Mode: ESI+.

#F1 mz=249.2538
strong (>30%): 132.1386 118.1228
Fragments with one fitting formula: 132.1386 C7H18NO+, 118.1228 C6H16NO+. No confident formula. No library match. Eluted at 29.8 min.

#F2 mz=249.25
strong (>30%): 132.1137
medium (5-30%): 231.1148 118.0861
No confident formula. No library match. Eluted at 27.2 min.

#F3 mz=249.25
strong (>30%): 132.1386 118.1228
No confident formula. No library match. Eluted at 28.4 min.

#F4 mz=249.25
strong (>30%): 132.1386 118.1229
No confident formula. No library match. Eluted at 27.7 min.

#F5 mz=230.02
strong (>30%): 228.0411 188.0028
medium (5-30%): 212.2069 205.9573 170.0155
Reads as inorganic or metal-containing ion. This scan alone may not settle the call. (p = 0.78). Eluted at 28.9 min.

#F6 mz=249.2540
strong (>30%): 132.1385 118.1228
Fragments with one fitting formula: 132.1385 C7H18NO+, 118.1228 C6H16NO+. No confident formula. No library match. Eluted at 28.1 min.

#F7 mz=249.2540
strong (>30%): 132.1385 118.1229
Fragments with one fitting formula: 132.1385 C7H18NO+, 118.1229 C6H16NO+. No confident formula. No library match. Eluted at 28.7 min.

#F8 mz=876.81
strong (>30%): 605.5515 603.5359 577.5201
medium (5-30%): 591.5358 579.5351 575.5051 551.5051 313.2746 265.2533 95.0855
Fragments with one fitting formula: 95.0855 C7H11+. No confident formula. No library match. Eluted at 28.5 min.

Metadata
MS platform: LTQ Velos ETD
Run type: blank
Method: LC-MS/MS lipidomics positive mode
Study: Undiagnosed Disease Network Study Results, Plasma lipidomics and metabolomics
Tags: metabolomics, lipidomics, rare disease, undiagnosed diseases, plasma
